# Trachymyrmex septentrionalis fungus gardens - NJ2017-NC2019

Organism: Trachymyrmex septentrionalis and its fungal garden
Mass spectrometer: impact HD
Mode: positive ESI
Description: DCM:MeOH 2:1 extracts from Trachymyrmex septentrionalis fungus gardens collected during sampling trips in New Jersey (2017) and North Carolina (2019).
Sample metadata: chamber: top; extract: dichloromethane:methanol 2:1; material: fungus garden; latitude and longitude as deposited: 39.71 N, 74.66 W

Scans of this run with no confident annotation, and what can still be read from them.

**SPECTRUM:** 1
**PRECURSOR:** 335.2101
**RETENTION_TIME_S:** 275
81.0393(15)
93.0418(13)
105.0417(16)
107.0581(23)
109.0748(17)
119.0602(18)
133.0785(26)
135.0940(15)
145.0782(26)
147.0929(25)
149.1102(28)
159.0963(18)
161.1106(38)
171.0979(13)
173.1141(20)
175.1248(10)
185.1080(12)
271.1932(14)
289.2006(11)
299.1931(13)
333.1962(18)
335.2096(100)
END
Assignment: Neutral losses: CH2O2 + H2O to 271.1932. Fragments with one fitting formula: 119.0602 C7H7N2+. No confident formula. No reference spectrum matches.

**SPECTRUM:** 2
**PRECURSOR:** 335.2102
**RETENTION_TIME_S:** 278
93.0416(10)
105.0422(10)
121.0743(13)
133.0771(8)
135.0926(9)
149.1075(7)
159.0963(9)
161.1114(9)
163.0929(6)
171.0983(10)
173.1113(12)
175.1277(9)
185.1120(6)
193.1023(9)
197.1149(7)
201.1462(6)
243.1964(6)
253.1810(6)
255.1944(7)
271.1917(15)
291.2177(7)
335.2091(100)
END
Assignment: Fragments with one fitting formula: 149.1075 C9H13N2+. No confident formula. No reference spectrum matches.

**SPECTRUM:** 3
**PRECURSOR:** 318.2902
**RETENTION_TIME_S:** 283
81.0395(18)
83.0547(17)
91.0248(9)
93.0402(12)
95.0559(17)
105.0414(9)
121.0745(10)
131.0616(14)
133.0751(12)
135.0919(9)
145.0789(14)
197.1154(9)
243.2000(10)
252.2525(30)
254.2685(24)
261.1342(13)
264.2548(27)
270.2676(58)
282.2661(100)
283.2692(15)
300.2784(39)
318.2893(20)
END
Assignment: Neutral losses: H2O to 300.2784. Fragments with one fitting formula: 135.0919 C8H11N2+. No confident formula. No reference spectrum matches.

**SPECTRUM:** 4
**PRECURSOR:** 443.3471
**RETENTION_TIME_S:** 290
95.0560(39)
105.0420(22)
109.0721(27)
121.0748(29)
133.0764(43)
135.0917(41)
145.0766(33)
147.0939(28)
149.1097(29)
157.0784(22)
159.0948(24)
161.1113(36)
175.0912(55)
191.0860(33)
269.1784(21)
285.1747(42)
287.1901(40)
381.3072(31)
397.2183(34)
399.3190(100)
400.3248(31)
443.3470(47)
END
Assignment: Fragments with one fitting formula: 135.0917 C8H11N2+, 133.0764 C8H9N2+. No confident formula. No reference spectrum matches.

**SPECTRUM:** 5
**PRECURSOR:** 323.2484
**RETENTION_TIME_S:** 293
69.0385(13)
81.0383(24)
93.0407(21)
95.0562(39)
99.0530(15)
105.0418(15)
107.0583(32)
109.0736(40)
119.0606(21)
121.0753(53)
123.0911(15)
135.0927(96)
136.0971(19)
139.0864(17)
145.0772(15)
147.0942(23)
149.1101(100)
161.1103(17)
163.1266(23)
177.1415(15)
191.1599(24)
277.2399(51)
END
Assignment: Fragments with one fitting formula: 119.0606 C7H7N2+. No confident formula. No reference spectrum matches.

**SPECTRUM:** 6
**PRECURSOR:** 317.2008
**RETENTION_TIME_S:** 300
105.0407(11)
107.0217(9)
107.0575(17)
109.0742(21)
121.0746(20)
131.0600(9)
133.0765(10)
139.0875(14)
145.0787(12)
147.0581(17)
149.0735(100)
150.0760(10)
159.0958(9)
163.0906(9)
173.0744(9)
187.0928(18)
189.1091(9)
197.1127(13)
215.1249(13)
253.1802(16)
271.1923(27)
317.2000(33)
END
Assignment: Fragments with one fitting formula: 133.0765 C8H9N2+, 131.0600 C8H7N2+. No confident formula. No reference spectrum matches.

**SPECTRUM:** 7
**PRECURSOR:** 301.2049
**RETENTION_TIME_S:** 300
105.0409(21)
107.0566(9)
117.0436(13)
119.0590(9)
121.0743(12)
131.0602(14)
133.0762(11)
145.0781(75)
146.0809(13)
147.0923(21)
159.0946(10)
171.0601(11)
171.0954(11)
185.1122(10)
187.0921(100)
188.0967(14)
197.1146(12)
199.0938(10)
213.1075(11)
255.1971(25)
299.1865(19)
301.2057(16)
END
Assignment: No confident formula. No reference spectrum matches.

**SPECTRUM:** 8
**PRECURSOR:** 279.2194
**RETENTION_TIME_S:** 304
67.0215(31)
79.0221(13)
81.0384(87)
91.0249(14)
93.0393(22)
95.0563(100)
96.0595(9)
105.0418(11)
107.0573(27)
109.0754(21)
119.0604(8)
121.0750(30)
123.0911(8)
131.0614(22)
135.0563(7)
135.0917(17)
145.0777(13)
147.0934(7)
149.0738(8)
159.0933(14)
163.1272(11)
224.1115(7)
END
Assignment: Fragments with one fitting formula: 135.0917 C8H11N2+, 119.0604 C7H7N2+. No confident formula. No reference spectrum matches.

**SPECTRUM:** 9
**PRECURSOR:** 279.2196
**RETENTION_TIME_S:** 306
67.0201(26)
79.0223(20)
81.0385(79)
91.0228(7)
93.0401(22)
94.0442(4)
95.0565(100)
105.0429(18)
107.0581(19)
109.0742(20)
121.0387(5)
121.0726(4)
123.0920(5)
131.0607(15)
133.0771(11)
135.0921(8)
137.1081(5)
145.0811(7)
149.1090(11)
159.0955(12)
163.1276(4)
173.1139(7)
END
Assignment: Fragments with one fitting formula: 135.0921 C8H11N2+, 123.0920 C7H11N2+. No confident formula. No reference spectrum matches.

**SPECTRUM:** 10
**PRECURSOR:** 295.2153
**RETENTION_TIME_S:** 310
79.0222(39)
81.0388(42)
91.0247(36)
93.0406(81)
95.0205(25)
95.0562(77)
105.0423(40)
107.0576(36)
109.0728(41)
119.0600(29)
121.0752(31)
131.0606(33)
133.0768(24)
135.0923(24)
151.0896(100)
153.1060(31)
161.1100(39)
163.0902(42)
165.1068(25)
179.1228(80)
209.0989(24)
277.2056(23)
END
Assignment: Fragments with one fitting formula: 131.0606 C8H7N2+, 119.0600 C7H7N2+. No confident formula. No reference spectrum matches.

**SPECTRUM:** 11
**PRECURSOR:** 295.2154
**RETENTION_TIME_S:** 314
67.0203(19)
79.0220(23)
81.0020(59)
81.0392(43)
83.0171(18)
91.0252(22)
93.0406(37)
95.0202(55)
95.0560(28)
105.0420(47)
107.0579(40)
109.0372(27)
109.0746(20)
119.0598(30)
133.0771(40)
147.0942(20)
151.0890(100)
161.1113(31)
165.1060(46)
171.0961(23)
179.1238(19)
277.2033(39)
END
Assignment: Neutral losses: H2O to 277.2033. No confident formula. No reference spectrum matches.

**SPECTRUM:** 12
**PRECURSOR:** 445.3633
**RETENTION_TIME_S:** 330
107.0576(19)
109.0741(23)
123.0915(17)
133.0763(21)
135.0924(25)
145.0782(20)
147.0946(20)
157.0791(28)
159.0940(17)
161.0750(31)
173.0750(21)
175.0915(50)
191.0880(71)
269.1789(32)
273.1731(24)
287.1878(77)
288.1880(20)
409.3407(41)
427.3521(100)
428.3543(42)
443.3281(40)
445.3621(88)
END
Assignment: Neutral losses: H2O to 427.3521, 2 H2O to 409.3407. Fragments with one fitting formula: 133.0763 C8H9N2+, 123.0915 C7H11N2+. No confident formula. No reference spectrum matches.

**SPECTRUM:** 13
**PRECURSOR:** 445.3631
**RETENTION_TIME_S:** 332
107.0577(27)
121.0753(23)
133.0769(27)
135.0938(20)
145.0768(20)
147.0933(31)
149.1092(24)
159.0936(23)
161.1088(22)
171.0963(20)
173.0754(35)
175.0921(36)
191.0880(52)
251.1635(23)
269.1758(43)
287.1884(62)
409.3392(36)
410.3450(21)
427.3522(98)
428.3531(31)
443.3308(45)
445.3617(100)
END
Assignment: Neutral losses: H2O to 427.3522. No confident formula. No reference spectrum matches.

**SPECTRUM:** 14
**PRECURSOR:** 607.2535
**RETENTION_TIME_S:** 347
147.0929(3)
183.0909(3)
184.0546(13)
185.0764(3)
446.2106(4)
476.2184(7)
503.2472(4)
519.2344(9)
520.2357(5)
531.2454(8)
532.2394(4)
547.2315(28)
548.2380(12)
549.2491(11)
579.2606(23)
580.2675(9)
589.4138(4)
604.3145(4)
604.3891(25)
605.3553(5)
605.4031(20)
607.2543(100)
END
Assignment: Neutral losses: C2H4O2 to 547.2315. No confident formula. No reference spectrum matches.

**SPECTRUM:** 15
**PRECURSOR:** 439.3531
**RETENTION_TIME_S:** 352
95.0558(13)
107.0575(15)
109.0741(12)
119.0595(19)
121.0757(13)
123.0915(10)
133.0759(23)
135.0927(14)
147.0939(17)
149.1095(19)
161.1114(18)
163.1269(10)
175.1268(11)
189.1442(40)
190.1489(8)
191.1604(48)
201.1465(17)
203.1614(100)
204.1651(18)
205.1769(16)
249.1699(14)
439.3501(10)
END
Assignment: Fragments with one fitting formula: 133.0759 C8H9N2+, 123.0915 C7H11N2+, 121.0757 C7H9N2+. No confident formula. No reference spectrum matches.

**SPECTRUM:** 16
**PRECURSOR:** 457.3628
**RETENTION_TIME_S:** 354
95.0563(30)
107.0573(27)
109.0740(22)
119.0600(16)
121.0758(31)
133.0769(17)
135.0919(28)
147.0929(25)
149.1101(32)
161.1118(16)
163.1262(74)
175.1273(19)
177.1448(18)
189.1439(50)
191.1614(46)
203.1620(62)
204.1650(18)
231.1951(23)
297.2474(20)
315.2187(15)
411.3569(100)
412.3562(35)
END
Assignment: Neutral losses: CH2O2 to 411.3569. Fragments with one fitting formula: 135.0919 C8H11N2+, 121.0758 C7H9N2+, 119.0600 C7H7N2+. No confident formula. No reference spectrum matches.

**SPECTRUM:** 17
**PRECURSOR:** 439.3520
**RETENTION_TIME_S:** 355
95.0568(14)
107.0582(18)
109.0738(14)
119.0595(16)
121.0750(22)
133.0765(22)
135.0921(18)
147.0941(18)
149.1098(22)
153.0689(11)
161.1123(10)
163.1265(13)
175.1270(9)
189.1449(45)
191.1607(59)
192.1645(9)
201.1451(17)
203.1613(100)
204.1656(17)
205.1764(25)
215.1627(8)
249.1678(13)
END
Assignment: Fragments with one fitting formula: 135.0921 C8H11N2+, 133.0765 C8H9N2+. No confident formula. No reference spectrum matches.

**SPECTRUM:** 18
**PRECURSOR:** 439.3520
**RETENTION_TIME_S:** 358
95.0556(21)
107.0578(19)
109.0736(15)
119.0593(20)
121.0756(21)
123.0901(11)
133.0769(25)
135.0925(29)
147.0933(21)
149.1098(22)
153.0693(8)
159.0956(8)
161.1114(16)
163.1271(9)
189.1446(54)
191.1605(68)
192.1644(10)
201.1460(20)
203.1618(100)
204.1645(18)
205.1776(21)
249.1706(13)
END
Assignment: Fragments with one fitting formula: 121.0756 C7H9N2+. No confident formula. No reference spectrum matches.

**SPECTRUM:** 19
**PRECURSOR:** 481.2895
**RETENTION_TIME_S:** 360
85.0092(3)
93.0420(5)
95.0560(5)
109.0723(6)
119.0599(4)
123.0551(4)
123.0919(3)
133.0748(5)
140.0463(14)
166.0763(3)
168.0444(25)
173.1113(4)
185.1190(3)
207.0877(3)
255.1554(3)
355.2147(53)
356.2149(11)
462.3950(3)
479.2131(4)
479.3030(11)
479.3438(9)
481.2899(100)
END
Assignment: Fragments with one fitting formula: 123.0919 C7H11N2+, 123.0551 C6H7N2O+, 119.0599 C7H7N2+. No confident formula. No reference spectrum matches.

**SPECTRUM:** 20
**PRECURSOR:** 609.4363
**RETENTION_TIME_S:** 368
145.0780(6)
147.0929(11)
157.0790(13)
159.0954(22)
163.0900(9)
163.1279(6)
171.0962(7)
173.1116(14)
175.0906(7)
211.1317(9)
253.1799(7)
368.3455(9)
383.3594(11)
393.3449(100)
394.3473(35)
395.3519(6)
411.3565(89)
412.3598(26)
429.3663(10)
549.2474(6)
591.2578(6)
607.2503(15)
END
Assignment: Tentative composition C35H61O8+. Another ion of the same compound would help confirm this. Some main peaks are unassigned, so the spectrum may be mixed.

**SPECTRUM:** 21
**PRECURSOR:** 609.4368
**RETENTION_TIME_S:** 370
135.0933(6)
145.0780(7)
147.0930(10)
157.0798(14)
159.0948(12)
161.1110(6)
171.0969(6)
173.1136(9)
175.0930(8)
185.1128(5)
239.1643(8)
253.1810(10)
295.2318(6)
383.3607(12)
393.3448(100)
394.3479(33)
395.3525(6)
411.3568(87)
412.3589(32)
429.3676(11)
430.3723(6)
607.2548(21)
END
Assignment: Tentative composition C35H61O8+. Another ion of the same compound would help confirm this. Some main peaks are unassigned, so the spectrum may be mixed.

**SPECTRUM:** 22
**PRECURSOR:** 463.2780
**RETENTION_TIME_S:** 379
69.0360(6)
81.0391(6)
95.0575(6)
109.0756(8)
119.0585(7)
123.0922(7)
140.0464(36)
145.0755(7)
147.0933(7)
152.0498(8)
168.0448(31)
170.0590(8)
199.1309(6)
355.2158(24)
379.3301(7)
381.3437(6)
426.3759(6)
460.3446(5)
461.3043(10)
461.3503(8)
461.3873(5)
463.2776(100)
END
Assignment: Fragments with one fitting formula: 152.0498 C11H6N+, 145.0755 C9H9N2+, 109.0756 C6H9N2+. No confident formula. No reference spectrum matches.
